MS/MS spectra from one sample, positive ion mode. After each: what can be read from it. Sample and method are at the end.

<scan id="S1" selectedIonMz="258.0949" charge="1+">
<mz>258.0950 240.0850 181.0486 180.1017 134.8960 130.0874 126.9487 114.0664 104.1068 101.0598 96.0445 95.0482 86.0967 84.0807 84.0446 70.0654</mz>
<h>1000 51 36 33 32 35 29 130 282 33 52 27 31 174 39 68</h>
<ion>"precursor" "C9H15NNaO5+ (loss of H2O)" "C9H9O4+ (loss of H8NNaO2)" "" "" "" "" "" "C5H14NO+" "C5H9O2+" "C5H6NO+" "C6H7O+" "C5H12N+" "C5H10N+" "C4H6NO+" "C4H8N+"</ion>
</scan>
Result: Tentative composition C9H17NNaO6+. Another ion of the same compound would help confirm this. Confidence 0.68. It comes off at 0.4 min.

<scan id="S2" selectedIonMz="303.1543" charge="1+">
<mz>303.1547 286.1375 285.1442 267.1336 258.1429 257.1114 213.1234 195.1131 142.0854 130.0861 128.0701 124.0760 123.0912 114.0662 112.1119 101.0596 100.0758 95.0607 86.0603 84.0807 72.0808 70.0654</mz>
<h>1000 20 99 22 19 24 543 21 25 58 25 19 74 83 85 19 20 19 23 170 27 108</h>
<ion>"precursor" "" "C13H21N2O5+ (loss of H2O)" "C13H19N2O4+ (loss of 2 H2O)" "" "" "C10H17N2O3+ (loss of C3H6O3)" "" "C7H12NO2+" "C6H12NO2+" "C6H10NO2+" "" "C7H11N2+" "" "C7H14N+" "" "" "" "C4H8NO+" "C5H10N+" "C4H10N+" "C4H8N+"</ion>
</scan>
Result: Tentative composition C13H23N2O6+. Another ion of the same compound would help confirm this. Confidence 0.66. It comes off at 0.3 min.

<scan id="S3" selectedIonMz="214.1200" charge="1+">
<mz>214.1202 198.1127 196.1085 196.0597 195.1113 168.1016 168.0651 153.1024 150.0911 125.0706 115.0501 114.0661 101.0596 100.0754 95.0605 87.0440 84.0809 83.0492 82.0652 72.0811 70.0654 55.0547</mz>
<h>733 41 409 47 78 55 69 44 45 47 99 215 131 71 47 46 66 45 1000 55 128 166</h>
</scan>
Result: Precursor loses H2O to 196.1085. Small ions: 115.0501 C4H7N2O2+, 114.0661 C4H8N3O+, 101.0596 C5H9O2+, 100.0754 C5H10NO+, 84.0809 C5H10N+, 82.0652 C5H8N+, 72.0811 C4H10N+, 70.0654 C4H8N+, 55.0547 C4H7+. It comes off at 0.4 min.

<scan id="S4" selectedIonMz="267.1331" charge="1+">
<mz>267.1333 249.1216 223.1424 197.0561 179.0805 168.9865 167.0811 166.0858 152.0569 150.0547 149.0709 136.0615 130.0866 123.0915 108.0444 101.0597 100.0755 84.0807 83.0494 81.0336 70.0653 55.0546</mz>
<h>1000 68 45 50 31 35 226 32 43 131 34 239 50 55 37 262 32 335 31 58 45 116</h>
<ion>"precursor" "" "" "C8H9N2O4+ (loss of C5H10)" "C9H11N2O2+ (loss of C4H8O2)" "" "C8H11N2O2+" "C9H12NO2+" "" "C8H8NO2+" "C8H9N2O+" "" "C6H12NO2+" "C7H11N2+" "C6H6NO+" "C5H9O2+" "C5H10NO+" "C5H10N+" "C5H7O+" "C5H5O+" "C4H8N+" "C4H7+"</ion>
</scan>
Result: Tentative composition C13H19N2O4+. Another ion of the same compound would help confirm this. Confidence 0.86. It comes off at 0.4 min.

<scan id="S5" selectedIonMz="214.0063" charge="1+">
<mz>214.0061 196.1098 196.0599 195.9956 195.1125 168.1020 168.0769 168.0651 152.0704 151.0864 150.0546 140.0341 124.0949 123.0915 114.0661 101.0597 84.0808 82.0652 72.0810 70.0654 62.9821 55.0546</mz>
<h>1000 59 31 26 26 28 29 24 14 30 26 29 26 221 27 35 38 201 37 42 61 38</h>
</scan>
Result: Precursor loses H2O to 195.9956. It comes off at 0.3 min.

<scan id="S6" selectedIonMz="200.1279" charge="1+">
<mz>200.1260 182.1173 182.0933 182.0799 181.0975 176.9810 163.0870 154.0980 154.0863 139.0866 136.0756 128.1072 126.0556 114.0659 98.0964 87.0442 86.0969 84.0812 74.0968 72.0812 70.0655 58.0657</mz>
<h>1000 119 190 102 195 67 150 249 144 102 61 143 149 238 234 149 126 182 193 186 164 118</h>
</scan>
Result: Precursor loses H2O to 182.1173, C2H6O to 154.0863. Small ions: 154.0863 C8H12NO2+, 139.0866 C7H11N2O+, 128.1072 C7H14NO+, 98.0964 C6H12N+, 87.0442 C4H7O2+, 86.0969 C5H12N+, 84.0812 C5H10N+, 74.0968 C4H12N+, 72.0812 C4H10N+, 70.0655 C4H8N+, 58.0657 C3H8N+. It comes off at 0.4 min.

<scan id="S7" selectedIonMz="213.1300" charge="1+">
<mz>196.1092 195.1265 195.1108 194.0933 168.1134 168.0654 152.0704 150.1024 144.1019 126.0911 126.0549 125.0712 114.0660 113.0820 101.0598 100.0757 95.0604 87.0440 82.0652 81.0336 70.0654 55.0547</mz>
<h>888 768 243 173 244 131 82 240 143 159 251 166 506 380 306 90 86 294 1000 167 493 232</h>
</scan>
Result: Small ions: 81.0336 C5H5O+, 55.0547 C4H7+. It comes off at 0.4 min.

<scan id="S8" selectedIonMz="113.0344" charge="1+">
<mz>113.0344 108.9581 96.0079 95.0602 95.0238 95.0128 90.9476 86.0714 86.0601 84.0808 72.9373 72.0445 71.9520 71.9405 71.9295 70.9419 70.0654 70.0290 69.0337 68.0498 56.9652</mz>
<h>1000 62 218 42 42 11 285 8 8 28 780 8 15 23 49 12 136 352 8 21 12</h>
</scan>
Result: [M+H]+ of C4H4N2O2, probably Uracil, O=c1cc[nH]c(=O)[nH]1. It comes off at 0.4 min.

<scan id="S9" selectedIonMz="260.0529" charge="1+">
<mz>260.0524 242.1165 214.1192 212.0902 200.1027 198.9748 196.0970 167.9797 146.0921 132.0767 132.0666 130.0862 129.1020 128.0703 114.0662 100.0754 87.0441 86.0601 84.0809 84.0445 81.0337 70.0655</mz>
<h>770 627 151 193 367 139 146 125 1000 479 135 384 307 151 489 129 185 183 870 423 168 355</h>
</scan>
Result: Tentative composition C11H11NNaO5+. Another ion of the same compound would help confirm this. It comes off at 0.3 min.

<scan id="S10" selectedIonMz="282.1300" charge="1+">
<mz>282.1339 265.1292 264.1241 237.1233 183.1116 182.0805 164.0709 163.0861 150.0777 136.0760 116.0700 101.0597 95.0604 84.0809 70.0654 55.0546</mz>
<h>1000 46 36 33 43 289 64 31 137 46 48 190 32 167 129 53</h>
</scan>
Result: Small ions: 150.0777 C6H8N5+, 116.0700 C5H10NO2+, 101.0597 C5H9O2+, 84.0809 C5H10N+, 70.0654 C4H8N+, 55.0546 C4H7+. It comes off at 0.4 min.

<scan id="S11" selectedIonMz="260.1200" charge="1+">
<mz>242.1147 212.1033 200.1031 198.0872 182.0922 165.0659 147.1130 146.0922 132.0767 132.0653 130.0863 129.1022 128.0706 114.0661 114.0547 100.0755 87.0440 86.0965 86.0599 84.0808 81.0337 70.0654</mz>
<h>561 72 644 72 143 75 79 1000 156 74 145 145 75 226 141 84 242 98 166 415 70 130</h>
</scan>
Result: Small ions: 147.1130 C6H15N2O2+, 146.0922 C5H12N3O2+, 132.0653 C5H10NO3+, 130.0863 C6H12NO2+, 129.1022 C6H13N2O+, 100.0755 C5H10NO+, 87.0440 C4H7O2+, 86.0599 C4H8NO+, 70.0654 C4H8N+. It comes off at 0.3 min.

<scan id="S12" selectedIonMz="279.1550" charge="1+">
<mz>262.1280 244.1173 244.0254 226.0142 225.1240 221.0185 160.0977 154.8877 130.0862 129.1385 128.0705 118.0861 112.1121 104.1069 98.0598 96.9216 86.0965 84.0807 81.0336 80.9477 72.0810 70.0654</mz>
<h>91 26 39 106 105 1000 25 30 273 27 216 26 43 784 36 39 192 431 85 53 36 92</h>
<ion>"C11H20NO6+ (loss of NH3)" "" "" "" "C11H17N2O3+ (loss of 3 H2O)" "" "" "" "C6H12NO2+" "" "C6H10NO2+" "" "C7H14N+" "C5H14NO+" "" "" "C5H12N+" "C5H10N+" "C5H5O+" "" "" "C4H8N+"</ion>
</scan>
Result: Likely formula C11H22N2O6 ([M+H]+, ion C11H23N2O6+). Likely class: Carboxylic acids and derivatives. This scan alone may not settle the call. Confidence 0.93. It comes off at 0.3 min.
Structure candidates for C11H22N2O6 [M+H]+, most likely first: NC(CCCCNCC(=O)C(O)C(O)CO)C(=O)O 0.36; NC(CCCCNCC1(O)OCC(O)C1O)C(=O)O 0.21; none of these 0.43

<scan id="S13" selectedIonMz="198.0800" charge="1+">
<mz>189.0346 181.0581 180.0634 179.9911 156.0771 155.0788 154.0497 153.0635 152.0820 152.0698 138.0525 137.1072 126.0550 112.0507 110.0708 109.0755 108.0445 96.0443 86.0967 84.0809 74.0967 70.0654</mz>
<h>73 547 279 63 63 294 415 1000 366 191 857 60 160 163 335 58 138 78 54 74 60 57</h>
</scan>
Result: Small ions: 137.1072 C8H13N2+, 110.0708 C5H8N3+, 109.0755 C6H9N2+, 86.0967 C5H12N+, 84.0809 C5H10N+, 74.0967 C4H12N+, 70.0654 C4H8N+. It comes off at 0.3 min.

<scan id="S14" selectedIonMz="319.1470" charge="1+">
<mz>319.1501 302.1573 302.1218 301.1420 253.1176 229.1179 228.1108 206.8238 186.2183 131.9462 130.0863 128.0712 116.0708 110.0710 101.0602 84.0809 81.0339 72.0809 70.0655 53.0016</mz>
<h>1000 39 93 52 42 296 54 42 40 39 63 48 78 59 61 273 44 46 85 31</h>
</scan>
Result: Small ions: 130.0863 C6H12NO2+, 128.0712 C6H10NO2+, 116.0708 C5H10NO2+, 110.0710 C5H8N3+, 101.0602 C5H9O2+, 84.0809 C5H10N+, 81.0339 C5H5O+, 72.0809 C4H10N+, 70.0655 C4H8N+. It comes off at 0.3 min.

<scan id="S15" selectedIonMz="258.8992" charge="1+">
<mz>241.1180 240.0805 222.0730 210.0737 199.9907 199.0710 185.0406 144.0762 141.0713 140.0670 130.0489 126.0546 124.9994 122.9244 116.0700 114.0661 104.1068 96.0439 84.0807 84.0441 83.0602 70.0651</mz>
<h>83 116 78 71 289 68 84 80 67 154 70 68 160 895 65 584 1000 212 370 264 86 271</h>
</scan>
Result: Reads as salt cluster ion (C3H3O6Na2K2+). This scan alone may not settle the call. Confidence 0.95. It comes off at 0.3 min.

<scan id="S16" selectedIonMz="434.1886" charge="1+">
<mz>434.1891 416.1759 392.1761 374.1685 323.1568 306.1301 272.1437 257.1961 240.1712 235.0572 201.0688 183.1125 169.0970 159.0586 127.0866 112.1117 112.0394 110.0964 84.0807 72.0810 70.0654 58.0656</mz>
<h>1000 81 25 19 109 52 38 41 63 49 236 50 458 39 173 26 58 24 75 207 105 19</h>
<ion>"precursor" "" "" "C15H28N5O2S2+ (loss of C2H4O2)" "C12H27N4O2S2+" "C12H24N3O2S2+" "" "C12H25N4O2+" "C12H22N3O2+" "" "" "C9H15N2O2+" "C8H13N2O2+" "C6H11N2OS+" "C6H11N2O+" "C7H14N+" "C5H6NO2+" "C7H12N+" "C5H10N+" "C4H10N+" "C4H8N+" "C3H8N+"</ion>
</scan>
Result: Likely formula C17H31N5O4S2 ([M+H]+, ion C17H32N5O4S2+). Likely class: Carboxylic acids and derivatives. Confidence 0.87. It comes off at 0.4 min.

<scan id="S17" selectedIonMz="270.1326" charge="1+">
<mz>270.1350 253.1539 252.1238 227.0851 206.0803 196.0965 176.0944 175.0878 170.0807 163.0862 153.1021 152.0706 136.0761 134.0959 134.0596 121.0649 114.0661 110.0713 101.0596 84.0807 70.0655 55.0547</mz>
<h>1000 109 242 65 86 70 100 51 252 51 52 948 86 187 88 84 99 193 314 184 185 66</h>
<ion>"precursor" "" "C13H18NO4+ (loss of H2O)" "" "C11H12NO3+ (loss of C2H8O2)" "C10H14NO3+ (loss of C3H6O2)" "" "" "C8H12NO3+" "" "" "C8H10NO2+" "C8H10NO+" "C9H12N+" "C8H8NO+" "C8H9O+" "" "" "C5H9O2+" "C5H10N+" "C4H8N+" "C4H7+"</ion>
</scan>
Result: Tentative composition C13H20NO5+. Another ion of the same compound would help confirm this. Confidence 0.80. It comes off at 0.4 min.

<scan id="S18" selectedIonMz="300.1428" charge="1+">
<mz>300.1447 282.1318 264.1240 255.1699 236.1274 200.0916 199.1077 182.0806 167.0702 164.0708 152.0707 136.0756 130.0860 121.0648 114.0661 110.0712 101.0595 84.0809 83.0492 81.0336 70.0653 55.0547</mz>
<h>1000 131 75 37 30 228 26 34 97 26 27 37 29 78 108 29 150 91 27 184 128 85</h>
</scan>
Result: Formula candidates: C14H22NO6+ 0.72. If right, neutral C14H21NO6, [M+H]+. If C14H22NO6+: assigned ions: 236.1274 C13H18NO3+, 200.0916 C9H14NO4+, 182.0806 C9H12NO3+, 167.0702 C9H11O3+, 164.0708 C9H10NO2+, 152.0707 C8H10NO2+, 136.0756 C8H10NO+, 130.0860 C6H12NO2+, 121.0648 C8H9O+, 101.0595 C5H9O2+, 84.0809 C5H10N+, 83.0492 C5H7O+, 81.0336 C5H5O+, 70.0653 C4H8N+, 55.0547 C4H7+. Precursor loses H2O to 282.1318, CH2O2 + H2O to 236.1274. It comes off at 0.4 min.

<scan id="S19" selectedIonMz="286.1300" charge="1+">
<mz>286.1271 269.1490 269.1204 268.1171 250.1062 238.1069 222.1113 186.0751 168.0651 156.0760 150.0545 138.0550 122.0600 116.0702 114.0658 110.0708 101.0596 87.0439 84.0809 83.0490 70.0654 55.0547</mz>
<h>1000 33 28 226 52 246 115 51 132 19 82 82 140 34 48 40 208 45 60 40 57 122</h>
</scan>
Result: Small ions: 168.0651 C8H10NO3+, 138.0550 C7H8NO2+, 122.0600 C7H8NO+, 116.0702 C5H10NO2+, 114.0658 C4H8N3O+, 110.0708 C5H8N3+, 101.0596 C5H9O2+, 87.0439 C4H7O2+, 84.0809 C5H10N+, 83.0490 C5H7O+, 70.0654 C4H8N+, 55.0547 C4H7+. It comes off at 0.3 min.

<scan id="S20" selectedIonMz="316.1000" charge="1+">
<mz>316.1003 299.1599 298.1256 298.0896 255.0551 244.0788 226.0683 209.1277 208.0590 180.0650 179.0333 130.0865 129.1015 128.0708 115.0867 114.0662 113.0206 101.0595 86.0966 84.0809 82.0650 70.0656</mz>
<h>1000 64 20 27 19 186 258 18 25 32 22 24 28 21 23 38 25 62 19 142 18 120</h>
<ion>"precursor" "" "" "C11H17NNaO7+ (loss of H2O)" "" "C8H15NNaO6+ (loss of C3H4O2)" "C8H13NNaO5+ (loss of C3H6O3)" "" "" "C9H10NO3+" "C9H7O4+" "C6H12NO2+" "" "C6H10NO2+" "" "" "C3H6NaO3+" "C5H9O2+" "C5H12N+" "C5H10N+" "C5H8N+" "C4H8N+"</ion>
</scan>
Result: [M+Na]+ of C11H19NO8, probably N-Acetylmuramic Acid, CC(=O)NC1C(O)OC(CO)C(O)C1OC(C)C(=O)O. Likely class: Organooxygen compounds. Confidence 0.80. It comes off at 0.4 min.
Structure candidates for C11H19NO8 [M+Na]+, most likely first: N-Acetylmuramic Acid, CC(=O)NC1C(O)OC(CO)C(O)C1OC(C)C(=O)O 0.87; none of these 0.13

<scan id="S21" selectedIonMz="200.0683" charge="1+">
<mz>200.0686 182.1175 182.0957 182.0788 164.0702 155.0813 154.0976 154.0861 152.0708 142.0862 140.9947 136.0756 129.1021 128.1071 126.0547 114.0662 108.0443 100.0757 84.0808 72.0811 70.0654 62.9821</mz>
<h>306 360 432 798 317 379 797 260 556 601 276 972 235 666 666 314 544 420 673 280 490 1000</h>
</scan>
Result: Composition C7H15KNO3+; not identified further. Another ion of the same compound would help confirm this. It comes off at 0.3 min.

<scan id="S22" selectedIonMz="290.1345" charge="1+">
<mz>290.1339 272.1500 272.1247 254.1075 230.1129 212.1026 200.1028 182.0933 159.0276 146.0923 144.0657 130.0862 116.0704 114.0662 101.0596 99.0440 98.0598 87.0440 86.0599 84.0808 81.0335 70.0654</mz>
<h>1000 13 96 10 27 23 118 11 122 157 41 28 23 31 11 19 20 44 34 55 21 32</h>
<ion>"precursor" "" "C11H18N3O5+ (loss of H2O)" "" "C9H16N3O4+ (loss of C2H4O2)" "C9H14N3O3+ (loss of C2H6O3)" "C8H14N3O3+ (loss of C3H6O3)" "" "C4H5N3O4+•" "C5H12N3O2+" "C6H10NO3+" "C6H12NO2+" "C5H10NO2+" "C4H8N3O+" "C5H9O2+" "C5H7O2+" "C5H8NO+" "C4H7O2+" "C4H8NO+" "C5H10N+" "C5H5O+" "C4H8N+"</ion>
</scan>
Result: Composition C11H20N3O6+; not identified further. This scan alone may not settle the call. Confidence 0.91. It comes off at 0.3 min.

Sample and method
Organism or sample type: Rattus norvegicus
Mass spectrometer: Q Exactive
Study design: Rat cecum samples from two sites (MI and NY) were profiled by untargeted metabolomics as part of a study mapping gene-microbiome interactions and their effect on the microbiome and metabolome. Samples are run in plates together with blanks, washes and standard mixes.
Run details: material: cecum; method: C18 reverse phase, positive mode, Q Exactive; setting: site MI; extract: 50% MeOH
Dataset: CMI - SEED - Cecum Metabolomics
MassIVE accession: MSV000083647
